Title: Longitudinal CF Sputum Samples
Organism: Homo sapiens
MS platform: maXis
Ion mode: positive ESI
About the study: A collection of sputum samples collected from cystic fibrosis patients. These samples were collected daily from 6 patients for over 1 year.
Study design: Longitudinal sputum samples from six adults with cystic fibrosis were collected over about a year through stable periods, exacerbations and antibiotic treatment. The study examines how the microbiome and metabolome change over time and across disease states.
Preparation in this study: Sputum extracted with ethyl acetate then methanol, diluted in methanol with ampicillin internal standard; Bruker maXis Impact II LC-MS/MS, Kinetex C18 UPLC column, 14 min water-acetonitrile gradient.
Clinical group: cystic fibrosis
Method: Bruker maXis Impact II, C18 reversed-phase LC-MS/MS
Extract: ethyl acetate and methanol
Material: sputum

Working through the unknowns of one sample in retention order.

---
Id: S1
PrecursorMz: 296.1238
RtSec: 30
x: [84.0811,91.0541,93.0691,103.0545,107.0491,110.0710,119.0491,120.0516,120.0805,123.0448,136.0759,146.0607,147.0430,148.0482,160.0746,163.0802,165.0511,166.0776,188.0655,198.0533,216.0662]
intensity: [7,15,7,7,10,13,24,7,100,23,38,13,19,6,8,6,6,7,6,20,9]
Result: Best ion formula, uncertain: C13H18N3O5+.
Assigned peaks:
188.0655 C6H10N3O4+
165.0511 C4H9N2O5+
160.0746 C10H10NO+
147.0430 C9H7O2+
136.0759 C8H10NO+
120.0805 C8H10N+
119.0491 C8H7O+
110.0710 C5H8N3+
107.0491 C7H7O+
103.0545 C8H7+
93.0691 C7H9+
91.0541 C7H7+
84.0811 C5H10N+
Structure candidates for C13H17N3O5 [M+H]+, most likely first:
Asparaginyl-Tyrosine, NC(=O)CC(N)C(=O)NC(Cc1ccc(O)cc1)C(=O)O, p=0.24
something else, p=0.76

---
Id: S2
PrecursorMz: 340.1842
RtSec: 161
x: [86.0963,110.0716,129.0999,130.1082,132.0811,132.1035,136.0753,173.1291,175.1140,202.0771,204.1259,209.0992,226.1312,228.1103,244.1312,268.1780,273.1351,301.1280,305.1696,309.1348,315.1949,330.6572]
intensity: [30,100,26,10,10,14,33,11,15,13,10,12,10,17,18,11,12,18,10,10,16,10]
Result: By mass alone: 136.0753 C8H10NO+, 86.0963 C5H12N+. Often a marker: 136.0753 (tyrosine immonium), 86.0963 (leucine or isoleucine immonium); isomers are possible.

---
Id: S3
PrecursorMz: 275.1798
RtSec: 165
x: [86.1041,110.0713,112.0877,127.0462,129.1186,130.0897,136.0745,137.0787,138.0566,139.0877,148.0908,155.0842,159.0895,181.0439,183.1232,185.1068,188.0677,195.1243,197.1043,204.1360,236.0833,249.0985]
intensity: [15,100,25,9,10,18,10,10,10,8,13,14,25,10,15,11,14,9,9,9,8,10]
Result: No annotation.

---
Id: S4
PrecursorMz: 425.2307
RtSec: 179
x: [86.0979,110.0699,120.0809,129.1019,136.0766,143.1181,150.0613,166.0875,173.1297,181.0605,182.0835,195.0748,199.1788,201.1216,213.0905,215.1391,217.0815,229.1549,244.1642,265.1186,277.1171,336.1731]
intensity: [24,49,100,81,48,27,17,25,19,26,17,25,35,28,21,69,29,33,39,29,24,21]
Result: By mass alone: 129.1019 C6H13N2O+, 120.0809 C8H10N+. Often a marker: 120.0809 (phenylalanine immonium); isomers are possible.

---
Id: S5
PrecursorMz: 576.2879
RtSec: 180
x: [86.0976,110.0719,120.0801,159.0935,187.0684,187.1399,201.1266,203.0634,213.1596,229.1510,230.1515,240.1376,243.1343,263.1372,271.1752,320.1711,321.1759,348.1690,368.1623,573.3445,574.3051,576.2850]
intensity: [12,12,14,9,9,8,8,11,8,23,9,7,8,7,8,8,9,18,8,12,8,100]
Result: By mass alone: 120.0801 C8H10N+. Often a marker: 120.0801 (phenylalanine immonium); isomers are possible.

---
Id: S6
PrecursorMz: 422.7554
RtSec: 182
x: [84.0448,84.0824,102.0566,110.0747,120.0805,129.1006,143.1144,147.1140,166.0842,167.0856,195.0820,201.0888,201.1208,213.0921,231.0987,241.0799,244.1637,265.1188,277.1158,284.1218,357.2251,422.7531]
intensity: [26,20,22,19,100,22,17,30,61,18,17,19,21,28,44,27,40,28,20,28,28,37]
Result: By mass alone: 120.0805 C8H10N+. Often a marker: 120.0805 (phenylalanine immonium); isomers are possible.

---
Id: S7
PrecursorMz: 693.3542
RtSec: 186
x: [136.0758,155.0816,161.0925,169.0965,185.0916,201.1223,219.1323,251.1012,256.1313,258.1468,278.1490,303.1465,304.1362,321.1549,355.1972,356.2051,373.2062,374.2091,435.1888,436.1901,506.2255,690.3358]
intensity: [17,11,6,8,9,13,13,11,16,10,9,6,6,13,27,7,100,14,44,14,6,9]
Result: By mass alone: 169.0965 C8H13N2O2+, 155.0816 C7H11N2O2+, 136.0758 C8H10NO+. Often a marker: 136.0758 (tyrosine immonium); isomers are possible.

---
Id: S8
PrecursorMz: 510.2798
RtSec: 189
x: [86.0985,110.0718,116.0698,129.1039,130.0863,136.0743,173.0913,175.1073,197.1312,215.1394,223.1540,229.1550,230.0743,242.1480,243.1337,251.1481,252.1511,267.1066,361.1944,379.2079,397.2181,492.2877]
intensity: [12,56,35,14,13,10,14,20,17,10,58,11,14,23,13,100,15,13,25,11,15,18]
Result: By mass alone: 173.0913 C7H13N2O3+, 130.0863 C6H12NO2+, 116.0698 C5H10NO2+.

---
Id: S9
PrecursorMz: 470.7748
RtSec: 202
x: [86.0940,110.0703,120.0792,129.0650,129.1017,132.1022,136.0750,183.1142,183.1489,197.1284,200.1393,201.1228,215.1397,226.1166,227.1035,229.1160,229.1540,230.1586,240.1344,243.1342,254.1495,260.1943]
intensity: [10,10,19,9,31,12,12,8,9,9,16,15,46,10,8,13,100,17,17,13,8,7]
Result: By mass alone: 136.0750 C8H10NO+, 129.1017 C6H13N2O+, 129.0650 C5H9N2O2+.

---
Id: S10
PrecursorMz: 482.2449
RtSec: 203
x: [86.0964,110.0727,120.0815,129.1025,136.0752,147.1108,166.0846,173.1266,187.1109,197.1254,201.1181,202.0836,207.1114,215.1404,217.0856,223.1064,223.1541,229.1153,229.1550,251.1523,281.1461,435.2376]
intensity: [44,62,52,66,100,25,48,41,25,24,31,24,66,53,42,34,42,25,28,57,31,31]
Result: By mass alone: 136.0752 C8H10NO+, 86.0964 C5H12N+. Often a marker: 136.0752 (tyrosine immonium), 86.0964 (leucine or isoleucine immonium); isomers are possible.

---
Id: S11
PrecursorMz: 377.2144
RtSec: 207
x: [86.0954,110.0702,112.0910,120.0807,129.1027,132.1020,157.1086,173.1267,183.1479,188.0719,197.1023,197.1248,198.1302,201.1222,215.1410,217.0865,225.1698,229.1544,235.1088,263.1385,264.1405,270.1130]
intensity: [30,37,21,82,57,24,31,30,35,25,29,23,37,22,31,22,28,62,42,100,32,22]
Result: By mass alone: 132.1020 C6H14NO2+, 120.0807 C8H10N+. Often a marker: 120.0807 (phenylalanine immonium); isomers are possible.

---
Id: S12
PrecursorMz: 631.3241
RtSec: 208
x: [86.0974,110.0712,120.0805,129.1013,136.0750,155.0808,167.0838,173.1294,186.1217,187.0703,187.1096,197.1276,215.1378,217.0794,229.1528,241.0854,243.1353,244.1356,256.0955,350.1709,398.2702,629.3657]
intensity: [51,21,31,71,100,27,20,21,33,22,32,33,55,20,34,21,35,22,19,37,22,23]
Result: By mass alone: 155.0808 C7H11N2O2+, 136.0750 C8H10NO+, 120.0805 C8H10N+, 110.0712 C5H8N3+. Often a marker: 136.0750 (tyrosine immonium), 120.0805 (phenylalanine immonium), 110.0712 (histidine immonium); isomers are possible.

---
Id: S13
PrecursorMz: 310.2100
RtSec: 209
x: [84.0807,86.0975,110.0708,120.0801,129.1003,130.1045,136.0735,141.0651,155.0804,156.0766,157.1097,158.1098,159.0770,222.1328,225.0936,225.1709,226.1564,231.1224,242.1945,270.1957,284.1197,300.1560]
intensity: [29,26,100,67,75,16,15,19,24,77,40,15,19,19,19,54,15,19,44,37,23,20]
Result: By mass alone: 141.0651 C6H9N2O2+, 120.0801 C8H10N+, 110.0708 C5H8N3+, 84.0807 C5H10N+. Often a marker: 120.0801 (phenylalanine immonium), 110.0708 (histidine immonium), 84.0807 (lysine or pipecolate immonium); isomers are possible.

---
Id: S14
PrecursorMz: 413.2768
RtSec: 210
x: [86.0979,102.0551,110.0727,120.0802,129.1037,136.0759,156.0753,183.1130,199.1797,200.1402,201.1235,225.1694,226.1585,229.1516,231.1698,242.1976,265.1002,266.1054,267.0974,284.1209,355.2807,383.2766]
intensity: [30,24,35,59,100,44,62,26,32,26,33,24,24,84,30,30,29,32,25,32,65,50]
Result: By mass alone: 120.0802 C8H10N+, 102.0551 C4H8NO2+. Often a marker: 120.0802 (phenylalanine immonium); isomers are possible.

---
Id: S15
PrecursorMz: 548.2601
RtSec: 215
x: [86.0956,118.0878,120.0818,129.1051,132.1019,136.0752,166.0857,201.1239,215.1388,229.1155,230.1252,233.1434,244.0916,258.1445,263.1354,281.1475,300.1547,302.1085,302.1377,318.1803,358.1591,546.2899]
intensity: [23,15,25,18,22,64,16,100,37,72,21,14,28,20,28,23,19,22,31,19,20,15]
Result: By mass alone: 136.0752 C8H10NO+, 132.1019 C6H14NO2+. Often a marker: 136.0752 (tyrosine immonium); isomers are possible.

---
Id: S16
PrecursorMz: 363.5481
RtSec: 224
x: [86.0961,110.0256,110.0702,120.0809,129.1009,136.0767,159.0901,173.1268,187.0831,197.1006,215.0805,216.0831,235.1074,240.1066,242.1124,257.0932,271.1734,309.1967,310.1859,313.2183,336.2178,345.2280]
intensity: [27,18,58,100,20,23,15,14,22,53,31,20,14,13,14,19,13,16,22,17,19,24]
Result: By mass alone: 120.0809 C8H10N+, 86.0961 C5H12N+. Often a marker: 120.0809 (phenylalanine immonium), 86.0961 (leucine or isoleucine immonium); isomers are possible.

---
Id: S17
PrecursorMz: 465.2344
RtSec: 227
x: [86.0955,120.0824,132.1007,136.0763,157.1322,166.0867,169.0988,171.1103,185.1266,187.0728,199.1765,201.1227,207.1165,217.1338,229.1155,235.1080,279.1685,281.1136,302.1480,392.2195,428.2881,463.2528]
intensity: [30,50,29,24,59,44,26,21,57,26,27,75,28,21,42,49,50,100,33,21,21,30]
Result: Best ion formula, uncertain: C22H33N4O7+. A better scan would help confirm this.

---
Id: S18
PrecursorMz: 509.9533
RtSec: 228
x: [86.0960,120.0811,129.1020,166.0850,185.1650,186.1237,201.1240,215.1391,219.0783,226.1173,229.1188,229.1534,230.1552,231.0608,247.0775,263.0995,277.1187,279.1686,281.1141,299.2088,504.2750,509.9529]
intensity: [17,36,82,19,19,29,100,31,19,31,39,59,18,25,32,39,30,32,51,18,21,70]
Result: By mass alone: 129.1020 C6H13N2O+, 86.0960 C5H12N+. Often a marker: 86.0960 (leucine or isoleucine immonium); isomers are possible.

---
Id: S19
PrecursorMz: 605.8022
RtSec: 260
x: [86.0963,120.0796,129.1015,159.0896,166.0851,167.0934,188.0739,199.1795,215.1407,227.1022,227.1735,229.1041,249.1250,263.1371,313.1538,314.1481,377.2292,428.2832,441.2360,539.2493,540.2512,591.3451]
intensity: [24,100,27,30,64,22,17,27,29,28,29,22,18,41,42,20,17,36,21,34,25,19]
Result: By mass alone: 129.1015 C6H13N2O+, 86.0963 C5H12N+. Often a marker: 86.0963 (leucine or isoleucine immonium); isomers are possible.

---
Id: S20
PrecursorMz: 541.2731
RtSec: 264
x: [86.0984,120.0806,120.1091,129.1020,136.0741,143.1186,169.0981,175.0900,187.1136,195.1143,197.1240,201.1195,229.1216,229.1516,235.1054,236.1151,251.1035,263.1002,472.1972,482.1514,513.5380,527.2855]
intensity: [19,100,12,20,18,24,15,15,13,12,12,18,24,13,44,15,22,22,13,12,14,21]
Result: By mass alone: 129.1020 C6H13N2O+, 120.0806 C8H10N+. Often a marker: 120.0806 (phenylalanine immonium); isomers are possible.

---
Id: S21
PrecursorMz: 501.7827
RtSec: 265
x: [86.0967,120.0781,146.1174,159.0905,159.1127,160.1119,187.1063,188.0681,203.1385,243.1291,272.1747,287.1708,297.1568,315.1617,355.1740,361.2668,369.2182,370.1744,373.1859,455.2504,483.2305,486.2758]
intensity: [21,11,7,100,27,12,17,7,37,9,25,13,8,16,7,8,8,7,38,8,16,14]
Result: By mass alone: 160.1119 C11H14N+, 159.1127 C7H15N2O2+, 146.1174 C7H16NO2+, 86.0967 C5H12N+. Often a marker: 86.0967 (leucine or isoleucine immonium); isomers are possible.

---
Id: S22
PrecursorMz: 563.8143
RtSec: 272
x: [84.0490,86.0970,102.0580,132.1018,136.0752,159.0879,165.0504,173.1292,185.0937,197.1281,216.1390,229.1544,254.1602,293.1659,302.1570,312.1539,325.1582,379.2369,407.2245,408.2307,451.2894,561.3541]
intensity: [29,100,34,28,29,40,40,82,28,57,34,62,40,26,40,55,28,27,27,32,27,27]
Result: By mass alone: 136.0752 C8H10NO+, 132.1018 C6H14NO2+. Often a marker: 136.0752 (tyrosine immonium); isomers are possible.
